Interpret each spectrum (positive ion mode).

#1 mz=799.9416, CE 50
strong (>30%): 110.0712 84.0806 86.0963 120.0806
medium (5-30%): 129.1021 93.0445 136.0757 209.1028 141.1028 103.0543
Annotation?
Small ions: 136.0757 C8H10NO+, 129.1021 C6H13N2O+, 120.0806 C8H10N+, 110.0712 C5H8N3+, 103.0543 C8H7+, 93.0445 C5H5N2+, 86.0963 C5H12N+, 84.0806 C5H10N+. No formula scored well. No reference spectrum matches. The spectrum may be mixed. Observed at 992 s.

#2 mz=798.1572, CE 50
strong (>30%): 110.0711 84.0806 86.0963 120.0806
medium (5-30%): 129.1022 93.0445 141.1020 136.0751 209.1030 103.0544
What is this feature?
Small ions: 141.1020 C7H13N2O+, 129.1022 C6H13N2O+, 120.0806 C8H10N+, 110.0711 C5H8N3+, 103.0544 C8H7+, 93.0445 C5H5N2+, 86.0963 C5H12N+, 84.0806 C5H10N+. No formula scored well. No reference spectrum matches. The spectrum may be mixed. Observed at 991 s.

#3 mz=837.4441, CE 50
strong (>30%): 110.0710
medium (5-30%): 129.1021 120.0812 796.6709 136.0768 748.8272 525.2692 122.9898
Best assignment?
Small ions: 129.1021 C6H13N2O+, 110.0710 C5H8N3+. No formula scored well. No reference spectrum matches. The spectrum may be mixed. Observed at 991 s.

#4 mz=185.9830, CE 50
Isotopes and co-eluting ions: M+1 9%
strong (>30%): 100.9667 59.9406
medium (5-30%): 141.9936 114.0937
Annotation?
Likely inorganic or metal-containing ion. This scan alone may not settle the call. Observed at 992 s.

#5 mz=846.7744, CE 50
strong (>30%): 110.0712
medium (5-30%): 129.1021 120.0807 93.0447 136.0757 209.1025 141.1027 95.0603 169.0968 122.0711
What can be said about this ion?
Small ions: 169.0968 C8H13N2O2+, 136.0757 C8H10NO+, 129.1021 C6H13N2O+, 122.0711 C6H8N3+, 120.0807 C8H10N+, 110.0712 C5H8N3+, 95.0603 C5H7N2+, 93.0447 C5H5N2+. No formula scored well. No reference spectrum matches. The spectrum may be mixed. Observed at 992 s.

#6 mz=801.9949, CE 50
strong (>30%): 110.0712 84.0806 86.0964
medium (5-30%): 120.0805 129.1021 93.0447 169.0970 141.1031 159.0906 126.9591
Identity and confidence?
Small ions: 169.0970 C8H13N2O2+, 129.1021 C6H13N2O+, 120.0805 C8H10N+, 110.0712 C5H8N3+, 93.0447 C5H5N2+, 86.0964 C5H12N+, 84.0806 C5H10N+. No formula scored well. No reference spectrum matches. The spectrum may be mixed. Observed at 991 s.

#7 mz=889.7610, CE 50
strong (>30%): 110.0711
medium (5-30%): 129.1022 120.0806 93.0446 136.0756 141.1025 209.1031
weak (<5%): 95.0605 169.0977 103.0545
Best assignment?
Small ions: 141.1025 C7H13N2O+, 136.0756 C8H10NO+, 129.1022 C6H13N2O+, 120.0806 C8H10N+, 110.0711 C5H8N3+, 93.0446 C5H5N2+. No formula scored well. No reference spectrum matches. The spectrum may be mixed. Observed at 991 s.

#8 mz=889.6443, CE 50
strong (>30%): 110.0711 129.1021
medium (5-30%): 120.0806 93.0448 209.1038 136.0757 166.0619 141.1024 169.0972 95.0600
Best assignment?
Small ions: 169.0972 C8H13N2O2+, 141.1024 C7H13N2O+, 136.0757 C8H10NO+, 129.1021 C6H13N2O+, 120.0806 C8H10N+, 110.0711 C5H8N3+, 95.0600 C5H7N2+, 93.0448 C5H5N2+. No formula scored well. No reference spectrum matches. The spectrum may be mixed. Observed at 991 s.

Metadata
Instrument: Thermo Orbitrap Exploris 240
Run type: pooled QC
Run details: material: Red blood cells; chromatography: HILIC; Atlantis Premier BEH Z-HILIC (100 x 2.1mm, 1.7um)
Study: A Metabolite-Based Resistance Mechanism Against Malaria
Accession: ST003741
